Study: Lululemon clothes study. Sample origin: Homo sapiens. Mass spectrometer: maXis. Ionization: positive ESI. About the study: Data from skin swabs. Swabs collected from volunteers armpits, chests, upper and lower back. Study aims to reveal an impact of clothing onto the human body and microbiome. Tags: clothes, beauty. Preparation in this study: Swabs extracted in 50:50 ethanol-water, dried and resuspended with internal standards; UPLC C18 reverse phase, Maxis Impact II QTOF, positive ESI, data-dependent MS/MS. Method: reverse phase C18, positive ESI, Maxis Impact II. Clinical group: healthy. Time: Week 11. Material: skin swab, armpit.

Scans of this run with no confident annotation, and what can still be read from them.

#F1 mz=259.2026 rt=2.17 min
259.203 23 C13H27N2O3+ precursor
257.250 7
249.100 6
244.137 5
242.180 5
242.157 7
241.109 8
214.135 6
201.001 6
200.102 6
183.071 6
183.014 7
181.101 6
157.142 14
157.120 7
156.202 7
156.195 8
156.138 100 C9H18NO+ (C4H9NO2 lost)
156.093 9
147.050 7
146.047 32
129.104 8 C6H13N2O+ (C7H14O2 lost)
116.088 7
115.090 6
100.039 7 C4H6NO2+ (C9H21NO lost)
99.100 8
99.085 5
84.047 10
-> Likely formula C13H26N2O3 ([M+H]+, ion C13H27N2O3+). A better scan would help confirm this.

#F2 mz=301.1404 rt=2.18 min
301.138 18 C13H21N2O6+ precursor
289.193 7
273.108 11 C11H17N2O6+ (C2H4 lost)
264.082 6
247.171 8
241.092 11
204.136 7
203.125 7
189.094 8
171.107 7
170.117 8 C9H16NO2+ (C4H5NO4 lost)
167.132 6
147.076 49 C5H11N2O3+ (C8H10O3 lost)
146.893 8
142.050 8 C6H8NO3+ (C7H13NO3 lost)
141.166 7
137.061 100 C8H9O2+ (C5H12N2O4 lost)
136.988 7
132.044 6 C8H6NO+ (C5H15NO5 lost)
131.049 6 C9H7O+ (C4H14N2O5 lost)
130.050 16 C5H8NO3+ (C8H13NO3 lost)
129.066 17 C5H9N2O2+ (C8H12O4 lost)
128.080 6
122.041 8
107.084 9 C8H11+ (C5H10N2O6 lost)
101.071 7 C4H9N2O+
98.979 7
77.004 8
-> Tentative composition C13H21N2O6+.
Structure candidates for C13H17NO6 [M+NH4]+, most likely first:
0.30 2-[(4-hydroxy-3-methoxyphenyl)methylamino]pentanedioic acid, COc1cc(CNC(CCC(=O)O)C(=O)O)ccc1O
0.70 none of these

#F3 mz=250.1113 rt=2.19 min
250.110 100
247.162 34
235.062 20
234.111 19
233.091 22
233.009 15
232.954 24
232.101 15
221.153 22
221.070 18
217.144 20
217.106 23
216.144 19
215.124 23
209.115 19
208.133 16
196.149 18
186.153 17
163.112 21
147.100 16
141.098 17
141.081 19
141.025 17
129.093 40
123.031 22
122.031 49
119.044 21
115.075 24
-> Tentative composition C10H20NO4S+. A better scan would help confirm this. Some main peaks are unassigned, so the spectrum may be mixed.

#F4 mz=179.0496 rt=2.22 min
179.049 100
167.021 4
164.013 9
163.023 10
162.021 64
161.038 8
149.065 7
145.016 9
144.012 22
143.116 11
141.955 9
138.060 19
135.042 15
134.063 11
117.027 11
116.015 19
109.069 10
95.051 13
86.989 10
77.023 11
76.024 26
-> [M+H]+ of C5H10N2O3S; a weak lead is Cys-gly, NC(CS)C(=O)NCC(=O)O or something close to it.

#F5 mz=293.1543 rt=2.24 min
293.153 39 C12H25N2O4S+ precursor
202.108 2
181.044 4
180.052 6
179.084 2
179.049 100 C5H11N2O3S+ (C7H14O lost)
164.017 3
162.022 29 C5H8NO3S+ (C7H17NO lost)
144.014 2
116.018 4 C4H6NOS+ (C8H19NO3 lost)
115.114 2
97.102 9 C7H13+ (C5H12N2O4S lost)
76.022 3
-> Likely S-(1-hydroxy-3-methylhexan-3-yl)-cysteinylglycine, CCCC(C)(CCO)SCC(N)C(=O)NCC(=O)O or a close isomer (C12H24N2O4S, [M+H]+). Class: Carboxylic acids and derivatives.
Structure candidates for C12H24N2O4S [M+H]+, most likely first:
0.72 S-(1-hydroxy-3-methylhexan-3-yl)-cysteinylglycine, CCCC(C)(CCO)SCC(N)C(=O)NCC(=O)O
0.28 none of these

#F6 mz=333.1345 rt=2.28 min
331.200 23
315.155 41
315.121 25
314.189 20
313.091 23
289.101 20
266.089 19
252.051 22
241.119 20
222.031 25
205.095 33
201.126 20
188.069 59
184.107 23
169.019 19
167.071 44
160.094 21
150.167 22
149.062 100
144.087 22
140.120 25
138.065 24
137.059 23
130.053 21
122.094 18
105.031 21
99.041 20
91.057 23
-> Tentative composition C18H21O6+. A better scan would help confirm this. Some main peaks are unassigned, so the spectrum may be mixed.

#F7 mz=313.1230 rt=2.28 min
313.120 73 C14H21N2O4S+ precursor
311.189 17
297.230 18
279.129 18
279.085 16
266.105 20
251.141 20 C13H19N2O3+ (CH2OS lost)
248.161 14
242.128 19
227.092 14
220.079 19 C12H14NOS+ (C2H7NO3 lost)
218.099 23 C13H16NS+ (CH5NO4 lost)
196.094 22
191.145 14 C13H19O+ (CH2N2O3S lost)
180.051 20
179.050 100
178.998 14
162.021 51
160.079 21 C7H14NOS+ (C7H7NO3 lost)
149.082 29 C6H13O4+ (C8H8N2S lost)
149.059 38 C9H9O2+ (C5H12N2O2S lost)
135.081 56 C9H11O+ (C5H10N2O3S lost)
117.070 26 C9H9+ (C5H12N2O4S lost)
116.017 18 C4H6NOS+ (C10H15NO3 lost)
114.092 16 C6H12NO+ (C8H9NO3S lost)
105.072 84
93.048 19 C2H9N2S+
91.062 25
-> Likely formula C14H20N2O4S ([M+H]+, ion C14H21N2O4S+). Class: Carboxylic acids and derivatives. A better scan would help confirm this.

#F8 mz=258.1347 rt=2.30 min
258.133 87 C12H20NO5+ precursor
241.141 15
240.121 22 C12H18NO4+ (H2O lost)
239.124 13
224.169 12
223.137 12
222.125 13
221.111 13
211.071 12
209.120 25
204.119 21
197.138 14
183.122 13
174.037 14
166.099 13
165.094 16
163.073 18
148.060 100 C5H10NO4+ (C7H10O lost)
144.103 12 C7H14NO2+ (C5H6O3 lost)
137.059 15 C8H9O2+ (C4H11NO3 lost)
130.050 62 C5H8NO3+ (C7H12O2 lost)
127.077 17 C7H11O2+ (C5H9NO3 lost)
111.080 70 C7H11O+ (C5H9NO4 lost)
102.057 38 C4H8NO2+ (C8H12O3 lost)
101.060 13 C5H9O2+ (C7H11NO3 lost)
97.029 16 C5H5O2+ (C7H15NO3 lost)
84.086 15
75.045 15 C3H7O2+ (C9H13NO3 lost)
-> Tentative composition C12H20NO5+. Class: Carboxylic acids and derivatives. A better scan would help confirm this.
Structure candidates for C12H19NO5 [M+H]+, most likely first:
0.15 2-[[(E)-hept-5-enoyl]amino]pentanedioic acid, CC=CCCCC(=O)NC(CCC(=O)O)C(=O)O
0.12 2-[[(E)-hept-2-enoyl]amino]pentanedioic acid, CCCCC=CC(=O)NC(CCC(=O)O)C(=O)O
0.11 2-(hept-6-enoylamino)pentanedioic acid, C=CCCCCC(=O)NC(CCC(=O)O)C(=O)O
0.08 2-[[(E)-hept-4-enoyl]amino]pentanedioic acid, CCC=CCCC(=O)NC(CCC(=O)O)C(=O)O
0.54 none of these

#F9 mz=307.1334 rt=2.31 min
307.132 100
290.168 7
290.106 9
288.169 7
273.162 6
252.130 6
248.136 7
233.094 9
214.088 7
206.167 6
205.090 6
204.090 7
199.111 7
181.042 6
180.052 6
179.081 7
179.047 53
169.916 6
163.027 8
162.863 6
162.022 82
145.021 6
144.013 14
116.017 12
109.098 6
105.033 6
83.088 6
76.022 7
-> Neutral losses: NH3 to 290.106. Tentative formulas, best first: C12H23N2O5S+ 0.12. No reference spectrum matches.

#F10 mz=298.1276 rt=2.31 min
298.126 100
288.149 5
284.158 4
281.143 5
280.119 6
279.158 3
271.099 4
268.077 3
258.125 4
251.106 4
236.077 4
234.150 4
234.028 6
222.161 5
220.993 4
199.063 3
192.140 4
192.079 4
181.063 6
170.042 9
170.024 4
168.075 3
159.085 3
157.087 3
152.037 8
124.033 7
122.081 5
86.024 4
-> Ion formula C12H21NNaO6+; adduct and structure open. Another ion of the same compound would help confirm this.

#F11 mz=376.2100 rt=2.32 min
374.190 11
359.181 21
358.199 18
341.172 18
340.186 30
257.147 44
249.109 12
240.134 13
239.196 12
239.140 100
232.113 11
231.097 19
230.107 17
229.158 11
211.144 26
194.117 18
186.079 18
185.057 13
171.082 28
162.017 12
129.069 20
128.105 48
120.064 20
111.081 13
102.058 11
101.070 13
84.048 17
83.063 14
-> Neutral losses: NH3 to 359.181, H2O to 358.199, H2O + NH3 to 341.172. Small ions: 120.064 C4H10NO3+, 101.070 C4H9N2O+. Tentative formulas, best first: C16H30N3O7+ 0.26. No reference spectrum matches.

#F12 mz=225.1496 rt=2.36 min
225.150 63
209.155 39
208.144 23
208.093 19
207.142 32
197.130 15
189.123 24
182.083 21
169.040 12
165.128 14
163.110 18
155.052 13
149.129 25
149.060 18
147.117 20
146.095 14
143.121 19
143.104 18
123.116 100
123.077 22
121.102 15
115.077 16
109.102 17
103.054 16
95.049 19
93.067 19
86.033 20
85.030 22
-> Tentative composition C13H21O3+.

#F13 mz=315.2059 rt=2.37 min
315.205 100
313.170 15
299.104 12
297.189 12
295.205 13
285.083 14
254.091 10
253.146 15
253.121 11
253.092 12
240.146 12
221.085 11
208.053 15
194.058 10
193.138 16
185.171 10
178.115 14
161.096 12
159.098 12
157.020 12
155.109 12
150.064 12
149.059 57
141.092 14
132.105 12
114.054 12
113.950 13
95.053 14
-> Tentative composition C19H27N2O2+.

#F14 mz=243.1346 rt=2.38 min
243.133 100 C11H19N2O4+ precursor
241.134 7
226.095 13
225.148 6
225.128 10
225.079 7
207.141 14
207.114 9 C11H15N2O2+ (2 H2O lost)
198.133 8
197.127 61 C10H17N2O2+ (CH2O2 lost)
191.103 7 C7H15N2O4+ (C4H4 lost)
189.129 6
183.138 6
179.107 8
177.130 7
169.045 6
167.111 7
157.085 7 C8H13O3+ (C3H6N2O lost)
155.082 7 C7H11N2O2+ (C4H8O2 lost)
149.087 7
147.078 6 C5H11N2O3+ (C6H8O lost)
141.063 9
132.101 47 C6H14NO2+ (C5H5NO2 lost)
129.067 7 C5H9N2O2+ (C6H10O2 lost)
123.077 7 C3H11N2O3+ (C8H8O lost)
86.097 12 C5H12N+ (C6H7NO4 lost)
84.076 7
84.045 8 C4H6NO+ (C7H13NO3 lost)
-> Likely formula C11H18N2O4 ([M+H]+, ion C11H19N2O4+). Class: Carboxylic acids and derivatives.
Structure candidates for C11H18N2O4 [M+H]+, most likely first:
0.38 Pyroglutamylleucine, CC(C)CC(NC(=O)C1CCC(=O)N1)C(=O)O
0.17 PyroglutamylIsoleucine, CCC(C)C(NC(=O)C1CCC(=O)N1)C(=O)O
0.05 2-[(5-oxopyrrolidine-2-carbonyl)amino]hexanoic acid, CCCCC(NC(=O)C1CCC(=O)N1)C(=O)O
0.40 none of these

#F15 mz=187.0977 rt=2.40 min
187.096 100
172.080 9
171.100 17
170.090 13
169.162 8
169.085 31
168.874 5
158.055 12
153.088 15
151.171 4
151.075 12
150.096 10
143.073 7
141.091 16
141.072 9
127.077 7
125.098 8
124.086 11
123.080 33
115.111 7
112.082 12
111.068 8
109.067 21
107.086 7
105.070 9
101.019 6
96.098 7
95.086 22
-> Ion formula C9H15O4+; adduct and structure open. A better scan would help confirm this.

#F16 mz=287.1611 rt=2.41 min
287.163 100 C13H23N2O5+ precursor
269.148 33 C13H21N2O4+ (H2O lost)
215.116 22 C13H15N2O+ (H8O4 lost)
202.104 26
193.112 18
191.103 18 C7H15N2O4+ (C6H8O lost)
191.004 28
186.111 18 C9H16NO3+ (C4H7NO2 lost)
183.103 23 C10H15O3+ (C3H8N2O2 lost)
176.042 19
175.058 26 C7H11O5+ (C6H12N2 lost)
171.079 26 C12H11O+ (CH12N2O4 lost)
161.089 18
155.077 18
149.097 21 C10H13O+ (C3H10N2O4 lost)
148.087 20
147.078 29 C5H11N2O3+ (C8H12O2 lost)
131.050 22 C9H7O+ (C4H16N2O4 lost)
130.051 44 C5H8NO3+ (C8H15NO2 lost)
129.070 19 C10H9+ (C3H14N2O5 lost)
125.058 21 C7H9O2+ (C6H14N2O3 lost)
116.088 18
115.084 33
111.048 21
105.065 21 C3H9N2O2+ (C10H14O3 lost)
95.088 36
94.046 24
86.094 19
-> Likely formula C13H22N2O5 ([M+H]+, ion C13H23N2O5+). A better scan would help confirm this.

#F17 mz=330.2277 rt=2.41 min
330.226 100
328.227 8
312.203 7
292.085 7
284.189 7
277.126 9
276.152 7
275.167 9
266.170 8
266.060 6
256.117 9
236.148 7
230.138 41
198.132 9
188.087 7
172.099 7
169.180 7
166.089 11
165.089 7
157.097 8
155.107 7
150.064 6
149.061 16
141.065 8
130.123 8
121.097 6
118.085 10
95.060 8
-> Tentative composition C17H32NO5+. A better scan would help confirm this.

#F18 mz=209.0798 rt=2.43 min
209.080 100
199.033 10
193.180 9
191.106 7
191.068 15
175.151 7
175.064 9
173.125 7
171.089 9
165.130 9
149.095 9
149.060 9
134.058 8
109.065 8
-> Tentative composition C9H14NaO4+. A better scan would help confirm this.

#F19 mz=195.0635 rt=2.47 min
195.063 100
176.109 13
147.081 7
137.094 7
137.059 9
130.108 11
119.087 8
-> Tentative composition C8H12NaO4+. Another ion of the same compound would help confirm this.
